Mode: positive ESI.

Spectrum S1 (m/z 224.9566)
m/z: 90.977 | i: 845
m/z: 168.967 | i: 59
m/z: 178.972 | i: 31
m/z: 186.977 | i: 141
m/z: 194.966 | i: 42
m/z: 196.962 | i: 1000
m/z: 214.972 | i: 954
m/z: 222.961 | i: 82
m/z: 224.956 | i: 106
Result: Reads as inorganic or metal-containing ion. Confidence 0.80. Eluted at 35 s.

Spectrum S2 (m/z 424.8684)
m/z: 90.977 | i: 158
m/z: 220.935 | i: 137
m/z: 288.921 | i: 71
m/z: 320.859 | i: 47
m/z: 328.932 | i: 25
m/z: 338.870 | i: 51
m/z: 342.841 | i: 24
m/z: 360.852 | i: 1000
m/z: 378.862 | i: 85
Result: Reads as inorganic or metal-containing ion. Confidence 0.80. Eluted at 40 s.

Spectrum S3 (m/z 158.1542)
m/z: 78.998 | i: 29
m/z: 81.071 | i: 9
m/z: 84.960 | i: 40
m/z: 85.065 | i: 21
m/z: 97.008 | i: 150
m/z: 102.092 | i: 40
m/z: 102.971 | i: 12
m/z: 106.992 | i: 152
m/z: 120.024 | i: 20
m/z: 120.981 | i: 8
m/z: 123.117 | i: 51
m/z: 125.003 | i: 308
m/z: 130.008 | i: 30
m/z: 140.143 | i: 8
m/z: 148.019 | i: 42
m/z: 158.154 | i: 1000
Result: Best ion formula, uncertain: C9H20NO+. The call may need more than this one scan. Eluted at 41 s.

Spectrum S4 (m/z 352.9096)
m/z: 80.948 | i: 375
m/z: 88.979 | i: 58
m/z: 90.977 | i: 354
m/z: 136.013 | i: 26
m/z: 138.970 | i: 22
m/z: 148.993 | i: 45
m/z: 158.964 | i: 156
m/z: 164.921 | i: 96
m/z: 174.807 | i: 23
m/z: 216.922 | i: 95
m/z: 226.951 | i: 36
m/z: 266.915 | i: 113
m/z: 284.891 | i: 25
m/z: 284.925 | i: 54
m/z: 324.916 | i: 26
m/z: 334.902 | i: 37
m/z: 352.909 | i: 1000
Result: Reads as inorganic or metal-containing ion. Confidence 0.80. Eluted at 43 s.

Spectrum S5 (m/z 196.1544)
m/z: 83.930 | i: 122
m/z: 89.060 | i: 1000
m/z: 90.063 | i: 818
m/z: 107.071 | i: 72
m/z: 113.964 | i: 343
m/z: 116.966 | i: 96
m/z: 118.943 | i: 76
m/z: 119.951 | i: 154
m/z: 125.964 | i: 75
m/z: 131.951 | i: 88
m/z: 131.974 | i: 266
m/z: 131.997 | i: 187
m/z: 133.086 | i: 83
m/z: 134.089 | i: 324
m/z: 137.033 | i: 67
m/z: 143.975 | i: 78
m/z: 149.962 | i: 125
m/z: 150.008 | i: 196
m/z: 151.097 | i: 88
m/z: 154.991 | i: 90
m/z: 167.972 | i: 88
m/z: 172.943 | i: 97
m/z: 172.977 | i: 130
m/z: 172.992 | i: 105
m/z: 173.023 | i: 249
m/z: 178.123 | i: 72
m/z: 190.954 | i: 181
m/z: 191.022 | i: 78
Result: Tentatively 2-[2-(2-Ethoxyethoxy)ethoxy]ethanol, CCOCCOCCOCCO (C8H18O4, [M+NH4]+). Some main peaks are unassigned, so the spectrum may be mixed. Eluted at 64 s.

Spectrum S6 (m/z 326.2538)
m/z: 99.081 | i: 60 | ion: C6H11O+
m/z: 101.097 | i: 32
m/z: 115.076 | i: 49 | ion: C6H11O2+
m/z: 117.091 | i: 1000 | ion: C6H13O2+
m/z: 158.118 | i: 23
m/z: 175.133 | i: 318 | ion: C9H19O3+
m/z: 193.144 | i: 69 | ion: C9H21O4+
m/z: 233.175 | i: 67 | ion: C12H25O4+ loss of C3H11NO2
m/z: 251.184 | i: 26
m/z: 309.227 | i: 460 | ion: C15H33O6+ loss of NH3
Result: Tentatively PPG (5), CC(O)COC(C)COC(C)COC(C)COC(C)CO or a related isomer (C15H32O6, [M+NH4]+). Class: Organooxygen compounds. Confidence 0.57. Eluted at 326 s.
Ranked candidates for C15H32O6 [M+NH4]+: PPG (5), CC(O)COC(C)COC(C)COC(C)COC(C)CO 0.33 | OCCCOCCCOCCCOCCCOCCCO 0.22 | CC(O)COCC(C)OCC(C)OCC(C)OCC(C)O (in silico) 0.06 | CC(O)COC(C)COCC(C)OCC(C)OCC(C)O 0.04 | CC(O)COCC(C)OC(C)COCC(C)OC(C)CO 0.03 | none of these 0.32

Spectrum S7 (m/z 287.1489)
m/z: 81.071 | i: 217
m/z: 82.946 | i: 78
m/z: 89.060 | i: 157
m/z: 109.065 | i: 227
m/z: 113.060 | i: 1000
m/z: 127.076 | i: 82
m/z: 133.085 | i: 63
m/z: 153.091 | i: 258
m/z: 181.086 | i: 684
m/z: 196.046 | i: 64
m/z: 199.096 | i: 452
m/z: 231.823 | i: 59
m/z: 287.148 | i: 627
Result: Tentative formulas, best first: C14H23O6+ (score 0.89, explains 82%). If right, neutral C14H22O6, [M+H]+. Under C14H23O6+: peaks explained: 199.096 C10H15O4+, 181.086 C10H13O3+, 153.091 C9H13O2+, 133.085 C6H13O3+, 127.076 C7H11O2+, 113.060 C6H9O2+, 109.065 C7H9O+, 89.060 C4H9O2+, 81.071 C6H9+. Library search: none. Eluted at 423 s.

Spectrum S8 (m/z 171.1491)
m/z: 83.086 | i: 149 | ion: C6H11+ loss of C3H8N2O
m/z: 88.953 | i: 360
m/z: 89.071 | i: 771 | ion: C3H9N2O+ loss of C6H10
m/z: 93.071 | i: 16
m/z: 97.008 | i: 20
m/z: 100.112 | i: 28
m/z: 106.964 | i: 81
m/z: 111.081 | i: 35 | ion: C7H11O+ loss of C2H8N2
m/z: 120.024 | i: 17
m/z: 124.974 | i: 55
m/z: 125.096 | i: 29
m/z: 129.979 | i: 20
m/z: 130.008 | i: 27
m/z: 142.985 | i: 16
m/z: 147.990 | i: 46
m/z: 148.018 | i: 35
m/z: 171.149 | i: 1000 | ion: C9H19N2O+ (precursor)
Result: Ion C9H19N2O+, likely [M+H]+ of C9H18N2O; structure open. This scan alone may not settle the call. Confidence 0.89. Eluted at 438 s.

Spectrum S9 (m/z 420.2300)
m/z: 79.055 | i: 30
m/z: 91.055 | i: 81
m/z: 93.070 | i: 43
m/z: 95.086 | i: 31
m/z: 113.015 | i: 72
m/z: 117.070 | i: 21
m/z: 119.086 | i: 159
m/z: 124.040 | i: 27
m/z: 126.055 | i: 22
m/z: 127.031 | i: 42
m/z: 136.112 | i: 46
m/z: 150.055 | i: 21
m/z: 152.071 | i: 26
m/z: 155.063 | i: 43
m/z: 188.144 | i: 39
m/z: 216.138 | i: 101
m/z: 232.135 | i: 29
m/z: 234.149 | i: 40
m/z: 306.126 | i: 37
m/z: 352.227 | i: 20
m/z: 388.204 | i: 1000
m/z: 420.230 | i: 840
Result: Losses from the precursor: CH4O to 388.204. Low-mass fragments fit 119.086 C9H11+, 91.055 C7H7+. Tentative formulas, best first: C23H35NO4P+ (score 0.23, explains 100%). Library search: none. Eluted at 443 s.

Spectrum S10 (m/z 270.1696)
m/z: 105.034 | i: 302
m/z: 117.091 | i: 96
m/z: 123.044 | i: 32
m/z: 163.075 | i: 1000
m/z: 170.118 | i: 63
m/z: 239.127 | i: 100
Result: Ion C14H24NO4+, likely [M+NH4]+ of C14H20O4; structure open. Some main peaks are unassigned, so the spectrum may be mixed. Eluted at 449 s.

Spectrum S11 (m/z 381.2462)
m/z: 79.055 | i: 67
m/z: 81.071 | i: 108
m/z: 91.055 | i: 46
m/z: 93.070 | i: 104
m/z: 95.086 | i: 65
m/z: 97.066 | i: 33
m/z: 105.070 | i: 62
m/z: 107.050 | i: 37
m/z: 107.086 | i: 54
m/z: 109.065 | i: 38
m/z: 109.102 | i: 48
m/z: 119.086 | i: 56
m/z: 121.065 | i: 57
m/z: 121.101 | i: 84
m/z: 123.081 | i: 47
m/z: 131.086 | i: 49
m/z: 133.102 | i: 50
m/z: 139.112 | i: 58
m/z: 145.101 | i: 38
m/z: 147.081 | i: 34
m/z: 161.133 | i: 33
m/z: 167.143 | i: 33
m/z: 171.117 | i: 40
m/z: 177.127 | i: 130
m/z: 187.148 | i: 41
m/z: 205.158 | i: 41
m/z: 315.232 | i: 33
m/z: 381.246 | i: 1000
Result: Tentative formulas, best first: C22H37O3S+ (score 0.55, explains 100%). Under C22H37O3S+: main product ions: 315.232 C21H31O2+, 205.158 C14H21O+, 187.148 C14H19+, 177.127 C12H17O+, 171.117 C13H15+, 167.143 C11H19O+, 161.133 C12H17+, 147.081 C10H11O+, 145.101 C11H13+, 139.112 C9H15O+, 133.102 C10H13+, 131.086 C10H11+, 123.081 C8H11O+, 121.101 C9H13+, 121.065 C8H9O+, 119.086 C9H11+, 109.102 C8H13+, 109.065 C7H9O+, 107.086 C8H11+, 107.050 C7H7O+, 105.070 C8H9+, 97.066 C6H9O+, 95.086 C7H11+, 93.070 C7H9+, 91.055 C7H7+, 81.071 C6H9+, 79.055 C6H7+. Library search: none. Eluted at 495 s.

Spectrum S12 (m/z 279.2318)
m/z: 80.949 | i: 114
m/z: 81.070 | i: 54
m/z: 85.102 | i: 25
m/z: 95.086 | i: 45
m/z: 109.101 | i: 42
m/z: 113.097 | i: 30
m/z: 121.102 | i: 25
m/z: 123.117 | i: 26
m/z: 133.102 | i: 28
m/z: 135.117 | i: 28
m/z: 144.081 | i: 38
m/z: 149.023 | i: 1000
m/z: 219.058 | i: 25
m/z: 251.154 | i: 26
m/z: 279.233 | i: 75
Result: Composition C18H31O2+; not identified further. Some main peaks are unassigned, so the spectrum may be mixed. Eluted at 533 s.

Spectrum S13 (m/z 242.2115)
m/z: 79.093 | i: 38
m/z: 80.949 | i: 46
m/z: 81.070 | i: 129 | ion: C6H9+
m/z: 83.086 | i: 92 | ion: C6H11+
m/z: 91.056 | i: 35
m/z: 93.070 | i: 83 | ion: C7H9+
m/z: 95.086 | i: 214 | ion: C7H11+
m/z: 97.101 | i: 35 | ion: C7H13+
m/z: 107.086 | i: 56 | ion: C8H11+
m/z: 109.102 | i: 106 | ion: C8H13+
m/z: 111.081 | i: 75 | ion: C7H11O+
m/z: 133.101 | i: 62 | ion: C10H13+
m/z: 159.970 | i: 70
m/z: 175.148 | i: 128 | ion: C13H19+ loss of CH9NO2
m/z: 177.981 | i: 63
m/z: 210.185 | i: 238 | ion: C13H24NO+ loss of CH4O
m/z: 225.184 | i: 106
m/z: 242.211 | i: 1000 | ion: C14H28NO2+ (precursor)
Result: Tentatively methyl (Z)-13-aminotridec-8-enoate, COC(=O)CCCCCCC=CCCCCN or a related isomer (C14H27NO2, [M+H]+). Confidence 0.58. Eluted at 560 s.
Ranked candidates for C14H27NO2 [M+H]+: methyl (Z)-13-aminotridec-8-enoate, COC(=O)CCCCCCC=CCCCCN 0.58 | methyl (1R,2S)-2-aminocyclododecane-1-carboxylate, COC(=O)C1CCCCCCCCCCC1N 0.05 | none of these 0.37

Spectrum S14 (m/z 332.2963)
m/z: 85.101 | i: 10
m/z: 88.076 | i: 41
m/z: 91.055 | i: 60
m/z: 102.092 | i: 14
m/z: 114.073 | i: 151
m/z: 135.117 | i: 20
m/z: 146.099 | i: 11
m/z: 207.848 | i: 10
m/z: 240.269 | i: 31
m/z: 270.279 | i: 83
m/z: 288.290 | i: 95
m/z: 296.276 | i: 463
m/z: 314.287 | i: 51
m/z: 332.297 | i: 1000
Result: Losses from the precursor: H2O to 314.287, 2 H2O to 296.276. Low-mass fragments fit 91.055 C7H7+, 88.076 C4H10NO+. No confident formula. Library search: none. Eluted at 563 s.

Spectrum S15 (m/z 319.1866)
m/z: 81.071 | i: 112 | ion: C6H9+
m/z: 82.078 | i: 51
m/z: 83.050 | i: 324 | ion: C5H7O+
m/z: 83.086 | i: 101 | ion: C6H11+
m/z: 84.045 | i: 808 | ion: C4H6NO+
m/z: 85.065 | i: 62 | ion: C5H9O+
m/z: 86.061 | i: 254 | ion: C4H8NO+
m/z: 93.070 | i: 26
m/z: 95.086 | i: 46 | ion: C7H11+
m/z: 96.045 | i: 26
m/z: 96.094 | i: 24
m/z: 97.102 | i: 51 | ion: C7H13+
m/z: 107.086 | i: 265 | ion: C8H11+
m/z: 109.102 | i: 33
m/z: 112.089 | i: 86
m/z: 114.055 | i: 27
m/z: 115.039 | i: 120 | ion: C5H7O3+
m/z: 119.086 | i: 24
m/z: 122.109 | i: 329
m/z: 123.117 | i: 1000 | ion: C9H15+
m/z: 124.076 | i: 45 | ion: C7H10NO+
m/z: 125.096 | i: 529 | ion: C8H13O+
m/z: 126.092 | i: 26
m/z: 133.050 | i: 31
m/z: 139.112 | i: 74 | ion: C9H15O+
m/z: 140.120 | i: 146
m/z: 152.107 | i: 23
m/z: 170.118 | i: 252 | ion: C9H16NO2+
Result: Ion C14H27N2O6+, likely [M+NH4]+ of C14H23NO6; structure open. Class: Fatty Acyls. Another ion of the same compound would help confirm this. Confidence 0.90. Eluted at 583 s.

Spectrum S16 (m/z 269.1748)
m/z: 81.070 | i: 65 | ion: C6H9+
m/z: 93.071 | i: 37
m/z: 95.086 | i: 123 | ion: C7H11+
m/z: 97.102 | i: 41 | ion: C7H13+
m/z: 107.086 | i: 69 | ion: C8H11+
m/z: 109.102 | i: 215 | ion: C8H13+
m/z: 111.081 | i: 44 | ion: C7H11O+
m/z: 121.102 | i: 59 | ion: C9H13+
m/z: 123.117 | i: 66 | ion: C9H15+
m/z: 125.097 | i: 65 | ion: C8H13O+
m/z: 135.081 | i: 93 | ion: C9H11O+
m/z: 135.118 | i: 47 | ion: C10H15+
m/z: 137.096 | i: 90 | ion: C9H13O+
m/z: 139.076 | i: 105 | ion: C8H11O2+
m/z: 149.133 | i: 135 | ion: C11H17+
m/z: 151.148 | i: 127 | ion: C11H19+
m/z: 167.144 | i: 118 | ion: C11H19O+
m/z: 175.148 | i: 74 | ion: C13H19+ loss of C2H6O4
m/z: 191.143 | i: 74 | ion: C13H19O+ loss of C2H6O3
m/z: 193.159 | i: 95 | ion: C13H21O+ loss of C2H4O3
m/z: 195.102 | i: 36
m/z: 195.138 | i: 1000 | ion: C12H19O2+ loss of C3H6O2
m/z: 209.154 | i: 41 | ion: C13H21O2+ loss of C2H4O2
m/z: 215.180 | i: 55
m/z: 227.144 | i: 45
m/z: 237.147 | i: 40
m/z: 251.200 | i: 190
m/z: 269.173 | i: 64 | ion: C15H25O4+ (precursor)
Result: Ion C15H25O4+, likely [M+H]+ of C15H24O4; structure open. Confidence 0.89. Eluted at 588 s.

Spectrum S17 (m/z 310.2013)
m/z: 89.060 | i: 31
m/z: 91.055 | i: 28
m/z: 117.091 | i: 271 | ion: C6H13O2+
m/z: 131.086 | i: 979 | ion: C10H11+
m/z: 135.102 | i: 71 | ion: C6H15O3+
m/z: 141.070 | i: 54 | ion: C11H9+
m/z: 203.107 | i: 1000
m/z: 212.238 | i: 25
m/z: 293.178 | i: 60
Result: Ion C17H28NO4+, likely [M+NH4]+ of C17H24O4; structure open. Confidence 0.99. Eluted at 590 s.

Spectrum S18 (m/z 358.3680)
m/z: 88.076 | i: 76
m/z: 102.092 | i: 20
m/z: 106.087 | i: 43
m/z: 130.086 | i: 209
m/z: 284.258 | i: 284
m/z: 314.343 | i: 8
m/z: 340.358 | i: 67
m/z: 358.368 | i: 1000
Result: Composition C22H48NO2+; not identified further. Eluted at 592 s.

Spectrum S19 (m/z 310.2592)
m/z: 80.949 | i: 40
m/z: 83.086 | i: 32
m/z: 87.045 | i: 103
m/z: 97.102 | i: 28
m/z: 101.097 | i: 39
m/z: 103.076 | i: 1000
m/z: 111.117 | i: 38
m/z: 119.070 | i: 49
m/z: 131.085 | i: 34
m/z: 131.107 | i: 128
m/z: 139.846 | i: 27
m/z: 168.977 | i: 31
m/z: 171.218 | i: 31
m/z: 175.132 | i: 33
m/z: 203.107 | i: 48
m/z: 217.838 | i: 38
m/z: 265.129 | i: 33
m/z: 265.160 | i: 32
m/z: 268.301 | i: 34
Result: Low-mass fragments fit 103.076 C5H11O2+, 87.045 C4H7O2+. No confident formula. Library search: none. Eluted at 595 s.

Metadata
Source given for the study: environmental samples
Mass spectrometer: Q Exactive
Method: acidic mobile phase
Material: seawater dissolved organic matter
Setting: surface seawater, pier
Project: 2D-DOM I
Repository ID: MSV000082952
